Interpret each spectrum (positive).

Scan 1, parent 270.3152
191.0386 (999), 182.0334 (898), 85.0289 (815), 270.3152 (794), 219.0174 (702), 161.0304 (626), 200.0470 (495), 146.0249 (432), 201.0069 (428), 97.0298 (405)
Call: Tentative composition C18H40N+. This scan alone may not settle the call. Some main peaks are unassigned, so the spectrum may be mixed. RT = 16 s

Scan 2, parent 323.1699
85.0289 (999, C4H5O2+), 145.0494 (351, C6H9O4+), 127.0390 (336, C6H7O3+), 97.0288 (209, C5H5O2+), 109.0286 (102, C6H5O2+), 217.1067 (80, C10H17O5+), 112.0507 (79), 163.0600 (58, C6H11O5+), 91.0394 (57, C3H7O3+), 99.0444 (47, C5H7O2+)
Call: Likely formula C14H26O8 ([M+H]+, ion C14H27O8+). RT = 16 s

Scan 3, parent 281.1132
219.0762 (999, C11H11N2O3+ loss of C2H6O2), 85.0289 (929, C4H5O2+), 97.0288 (594, C5H5O2+), 221.0220 (437), 272.0648 (342), 127.0407 (332, C6H7O3+), 193.0973 (314, C10H13N2O2+ loss of C3H4O3), 89.0602 (301, C4H9O2+), 104.1074 (281), 277.0002 (273)
Call: Tentative composition C13H17N2O5+. RT = 16 s.
Possible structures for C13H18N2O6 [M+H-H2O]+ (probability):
Cc1ccc(NC(=O)OCCO)cc1NC(=O)OCCO (0.14)
not listed (0.86)

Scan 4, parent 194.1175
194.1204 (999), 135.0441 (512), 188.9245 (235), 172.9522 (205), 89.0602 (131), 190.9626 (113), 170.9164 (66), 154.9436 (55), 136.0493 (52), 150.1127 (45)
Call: Losses from the precursor: C3H9N to 135.0441. By mass alone: 89.0602 C4H9O2+. Often a marker: 89.0602 (polyethylene glycol unit); isomers are possible. RT = 17 s

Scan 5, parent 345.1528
85.0290 (999, C4H5O2+), 245.0504 (565), 97.0288 (459, C5H5O2+), 127.0407 (361, C6H7O3+), 183.0501 (272, C5H11O7+), 345.1518 (256, C16H25O8+ (precursor)), 227.0400 (242), 145.0496 (231, C6H9O4+), 174.0450 (204), 185.0318 (179)
Call: [M+H]+ of C16H24O8; best candidate, uncertain: 1,4,11,14-tetraoxacycloicosane-5,10,15,20-tetrone, O=C1CCCCC(=O)OCCOC(=O)CCCCC(=O)OCCO1. This scan alone may not settle the call. RT = 17 s.
Possible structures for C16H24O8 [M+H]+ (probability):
1,4,11,14-tetraoxacycloicosane-5,10,15,20-tetrone, O=C1CCCCC(=O)OCCOC(=O)CCCCC(=O)OCCO1 (0.55)
not listed (0.45)

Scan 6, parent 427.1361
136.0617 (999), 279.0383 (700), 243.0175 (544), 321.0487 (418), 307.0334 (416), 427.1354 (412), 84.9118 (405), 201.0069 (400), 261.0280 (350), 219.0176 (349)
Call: The ion is C18H28KO9+. This ion alone may not settle the call. Some main peaks are unassigned, so the spectrum may be mixed. RT = 18 s

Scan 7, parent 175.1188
100.0760 (999, C5H10NO+ loss of CH5N3O), 115.0994 (792), 114.0915 (697), 175.1182 (558, C6H15N4O2+ (precursor)), 116.0707 (330, C5H10NO2+ loss of CH5N3), 130.0973 (129, C5H12N3O+ loss of CH3NO), 158.0922 (120, C6H12N3O2+ loss of NH3), 159.0763 (50), 112.0871 (42, C5H10N3+ loss of CH5NO2)
Call: [M+H]+ of C6H14N4O2; best candidate, uncertain: Arginine, NC(N)=NCCCC(N)C(=O)O. RT = 19 s.
Possible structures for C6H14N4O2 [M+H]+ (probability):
Arginine, NC(N)=NCCCC(N)C(=O)O (0.64)
not listed (0.36)

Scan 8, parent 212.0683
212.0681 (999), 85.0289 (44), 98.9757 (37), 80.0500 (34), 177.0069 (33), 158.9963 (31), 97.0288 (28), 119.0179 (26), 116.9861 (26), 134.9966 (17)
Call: By mass alone: 85.0289 C4H5O2+, 80.0500 C5H6N+. RT = 20 s

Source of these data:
Sample origin: Homo sapiens
Mass spectrometer: Q Exactive
Preparation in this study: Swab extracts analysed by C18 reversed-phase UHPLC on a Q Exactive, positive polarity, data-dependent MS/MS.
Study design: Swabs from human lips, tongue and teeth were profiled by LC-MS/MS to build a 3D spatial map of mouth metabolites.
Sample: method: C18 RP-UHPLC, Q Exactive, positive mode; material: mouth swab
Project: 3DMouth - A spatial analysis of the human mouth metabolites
